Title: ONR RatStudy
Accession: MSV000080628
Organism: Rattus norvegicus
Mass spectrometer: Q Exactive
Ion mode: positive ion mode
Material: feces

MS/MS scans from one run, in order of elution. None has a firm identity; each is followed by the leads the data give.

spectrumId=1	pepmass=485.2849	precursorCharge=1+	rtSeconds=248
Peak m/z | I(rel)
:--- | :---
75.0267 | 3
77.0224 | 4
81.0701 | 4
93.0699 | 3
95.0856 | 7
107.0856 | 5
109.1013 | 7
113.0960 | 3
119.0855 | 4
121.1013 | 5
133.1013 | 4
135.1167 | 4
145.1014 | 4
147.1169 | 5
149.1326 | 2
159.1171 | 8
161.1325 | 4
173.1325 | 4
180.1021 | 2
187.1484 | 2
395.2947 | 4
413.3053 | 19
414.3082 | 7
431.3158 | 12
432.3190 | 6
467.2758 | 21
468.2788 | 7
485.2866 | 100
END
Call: Likely formula C27H42O6 ([M+Na]+, ion C27H42NaO6+). This scan alone may not settle the call. Confidence 0.79.
Annotated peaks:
77.0224 C2H5O3+
81.0701 C6H9+
93.0699 C7H9+
95.0856 C7H11+
107.0856 C8H11+
109.1013 C8H13+
113.0960 C7H13O+
119.0855 C9H11+
133.1013 C10H13+
135.1167 C10H15+
145.1014 C11H13+
147.1169 C11H15+
149.1326 C11H17+
159.1171 C12H15+
161.1325 C12H17+
173.1325 C13H17+
187.1484 C14H19+
467.2758 C27H40NaO5+ (loss of H2O)
485.2866 precursor

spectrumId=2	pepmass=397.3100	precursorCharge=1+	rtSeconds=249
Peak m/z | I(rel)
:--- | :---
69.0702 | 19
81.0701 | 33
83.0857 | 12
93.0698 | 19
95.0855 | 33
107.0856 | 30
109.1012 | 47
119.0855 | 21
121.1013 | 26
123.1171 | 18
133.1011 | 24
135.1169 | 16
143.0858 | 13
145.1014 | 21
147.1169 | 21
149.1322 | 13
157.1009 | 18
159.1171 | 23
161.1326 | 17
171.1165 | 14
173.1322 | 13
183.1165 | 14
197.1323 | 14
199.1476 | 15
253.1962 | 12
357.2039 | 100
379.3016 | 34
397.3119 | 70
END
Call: The ion is C27H41O2+. Likely class: Steroids and steroid derivatives. Confidence 0.99.
Annotated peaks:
69.0702 C5H9+
81.0701 C6H9+
83.0857 C6H11+
93.0698 C7H9+
95.0855 C7H11+
107.0856 C8H11+
109.1012 C8H13+
119.0855 C9H11+
123.1171 C9H15+
133.1011 C10H13+
135.1169 C10H15+
143.0858 C11H11+
145.1014 C11H13+
147.1169 C11H15+
149.1322 C11H17+
157.1009 C12H13+
159.1171 C12H15+
161.1326 C12H17+
171.1165 C13H15+
173.1322 C13H17+
183.1165 C14H15+
197.1323 C15H17+
199.1476 C15H19+
253.1962 C19H25+
379.3016 C27H39O+ (loss of H2O)
397.3119 precursor

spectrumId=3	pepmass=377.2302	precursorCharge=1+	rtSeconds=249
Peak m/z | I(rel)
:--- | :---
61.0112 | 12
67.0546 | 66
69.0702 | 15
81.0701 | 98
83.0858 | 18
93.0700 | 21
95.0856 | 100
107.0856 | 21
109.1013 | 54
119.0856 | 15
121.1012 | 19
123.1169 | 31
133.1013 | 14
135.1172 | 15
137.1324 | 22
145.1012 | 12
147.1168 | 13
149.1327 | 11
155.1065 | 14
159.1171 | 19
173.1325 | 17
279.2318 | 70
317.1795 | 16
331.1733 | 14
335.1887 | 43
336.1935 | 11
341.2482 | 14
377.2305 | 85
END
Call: Best ion formula, uncertain: C22H33O5+. This scan alone may not settle the call. Confidence 0.74.
Annotated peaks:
67.0546 C5H7+
69.0702 C5H9+
81.0701 C6H9+
83.0858 C6H11+
93.0700 C7H9+
95.0856 C7H11+
107.0856 C8H11+
109.1013 C8H13+
119.0856 C9H11+
123.1169 C9H15+
133.1013 C10H13+
135.1172 C10H15+
137.1324 C10H17+
145.1012 C11H13+
147.1168 C11H15+
149.1327 C11H17+
155.1065 C9H15O2+
159.1171 C12H15+
173.1325 C13H17+
279.2318 C18H31O2+ (loss of C4H2O3)
377.2305 precursor

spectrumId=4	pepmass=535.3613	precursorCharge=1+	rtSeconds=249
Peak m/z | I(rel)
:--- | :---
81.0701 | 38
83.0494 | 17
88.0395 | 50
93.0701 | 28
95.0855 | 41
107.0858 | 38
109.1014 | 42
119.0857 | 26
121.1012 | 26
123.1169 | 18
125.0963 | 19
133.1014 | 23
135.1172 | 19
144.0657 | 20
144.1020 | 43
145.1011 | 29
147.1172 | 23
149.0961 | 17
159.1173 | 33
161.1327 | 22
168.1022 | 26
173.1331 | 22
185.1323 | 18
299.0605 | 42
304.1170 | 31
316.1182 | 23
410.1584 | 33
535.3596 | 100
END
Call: Small ions: 173.1331 C13H17+, 161.1327 C12H17+, 159.1173 C12H15+, 147.1172 C11H15+, 145.1011 C11H13+, 144.0657 C6H10NO3+, 135.1172 C10H15+, 133.1014 C10H13+, 123.1169 C9H15+, 119.0857 C9H11+, 109.1014 C8H13+, 107.0858 C8H11+, 95.0855 C7H11+, 93.0701 C7H9+, 88.0395 C3H6NO2+, 81.0701 C6H9+.

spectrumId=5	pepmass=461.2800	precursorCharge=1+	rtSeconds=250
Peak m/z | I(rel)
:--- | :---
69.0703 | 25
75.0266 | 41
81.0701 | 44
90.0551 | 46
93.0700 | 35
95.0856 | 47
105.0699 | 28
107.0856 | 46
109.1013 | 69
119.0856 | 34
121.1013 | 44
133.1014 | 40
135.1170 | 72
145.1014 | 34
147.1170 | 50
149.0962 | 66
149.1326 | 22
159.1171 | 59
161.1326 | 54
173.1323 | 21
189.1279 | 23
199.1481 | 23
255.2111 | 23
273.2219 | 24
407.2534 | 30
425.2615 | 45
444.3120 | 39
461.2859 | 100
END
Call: Candidate ion formulas, none certain: C29H37N2O3+ 0.23. Neutral losses: 2 H2O to 425.2615. Small ions: 173.1323 C13H17+, 161.1326 C12H17+, 159.1171 C12H15+, 149.1326 C11H17+, 147.1170 C11H15+, 145.1014 C11H13+, 135.1170 C10H15+, 133.1014 C10H13+, 119.0856 C9H11+, 109.1013 C8H13+, 107.0856 C8H11+, 105.0699 C8H9+, 95.0856 C7H11+, 93.0700 C7H9+, 90.0551 C3H8NO2+, 81.0701 C6H9+, 69.0703 C5H9+.

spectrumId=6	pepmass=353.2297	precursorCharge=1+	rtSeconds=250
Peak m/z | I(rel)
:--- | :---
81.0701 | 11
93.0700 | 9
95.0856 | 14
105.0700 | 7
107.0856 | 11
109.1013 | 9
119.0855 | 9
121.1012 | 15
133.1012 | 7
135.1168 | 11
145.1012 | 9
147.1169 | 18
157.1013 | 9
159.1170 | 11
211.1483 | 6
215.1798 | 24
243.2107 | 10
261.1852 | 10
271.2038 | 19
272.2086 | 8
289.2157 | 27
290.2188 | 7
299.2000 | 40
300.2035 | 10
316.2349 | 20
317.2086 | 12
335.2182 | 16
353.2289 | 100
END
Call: Candidate ion formulas, none certain: C20H33O5+ 0.56; C18H34NaO5+ 0.10. If C20H33O5+: main product ions: 299.2000 C20H27O2+, 289.2157 C19H29O2+, 271.2038 C19H27O+, 261.1852 C17H25O2+, 243.2107 C18H27+, 215.1798 C16H23+, 159.1170 C12H15+, 157.1013 C12H13+, 147.1169 C11H15+, 145.1012 C11H13+, 135.1168 C10H15+, 133.1012 C10H13+, 119.0855 C9H11+, 109.1013 C8H13+, 107.0856 C8H11+, 105.0700 C8H9+, 95.0856 C7H11+, 93.0700 C7H9+, 81.0701 C6H9+. Neutral losses: H2O to 335.2182, 2 H2O to 317.2086, 3 H2O to 299.2000.

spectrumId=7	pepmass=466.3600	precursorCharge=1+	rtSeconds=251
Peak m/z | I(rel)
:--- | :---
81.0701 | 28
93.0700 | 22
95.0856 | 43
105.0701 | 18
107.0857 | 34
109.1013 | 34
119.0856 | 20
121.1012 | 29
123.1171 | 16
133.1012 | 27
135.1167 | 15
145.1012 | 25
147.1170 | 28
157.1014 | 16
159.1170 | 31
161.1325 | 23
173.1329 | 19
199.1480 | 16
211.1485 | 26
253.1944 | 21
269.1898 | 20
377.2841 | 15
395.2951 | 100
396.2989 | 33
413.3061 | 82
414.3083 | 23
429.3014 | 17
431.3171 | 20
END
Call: Small ions: 173.1329 C13H17+, 161.1325 C12H17+, 159.1170 C12H15+, 157.1014 C12H13+, 147.1170 C11H15+, 145.1012 C11H13+, 135.1167 C10H15+, 133.1012 C10H13+, 123.1171 C9H15+, 119.0856 C9H11+, 109.1013 C8H13+, 107.0857 C8H11+, 105.0701 C8H9+, 95.0856 C7H11+, 93.0700 C7H9+, 81.0701 C6H9+.

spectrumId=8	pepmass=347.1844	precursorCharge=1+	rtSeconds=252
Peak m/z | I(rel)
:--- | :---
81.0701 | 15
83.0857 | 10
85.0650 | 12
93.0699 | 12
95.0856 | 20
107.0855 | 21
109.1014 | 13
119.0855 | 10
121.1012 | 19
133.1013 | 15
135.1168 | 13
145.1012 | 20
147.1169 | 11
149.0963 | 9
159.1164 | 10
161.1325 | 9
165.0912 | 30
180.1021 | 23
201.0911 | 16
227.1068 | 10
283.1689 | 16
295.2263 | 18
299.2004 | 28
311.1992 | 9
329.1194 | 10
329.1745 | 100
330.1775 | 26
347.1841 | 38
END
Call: The ion is C20H27O5+. This scan alone may not settle the call. Confidence 0.94.
Annotated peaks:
81.0701 C6H9+
83.0857 C6H11+
85.0650 C5H9O+
93.0699 C7H9+
95.0856 C7H11+
107.0855 C8H11+
109.1014 C8H13+
119.0855 C9H11+
133.1013 C10H13+
135.1168 C10H15+
145.1012 C11H13+
147.1169 C11H15+
149.0963 C10H13O+
159.1164 C12H15+
161.1325 C12H17+
165.0912 C10H13O2+
201.0911 C13H13O2+
227.1068 C15H15O2+
283.1689 C19H23O2+ (loss of CH2O2 + H2O)
329.1745 C20H25O4+ (loss of H2O)
347.1841 precursor
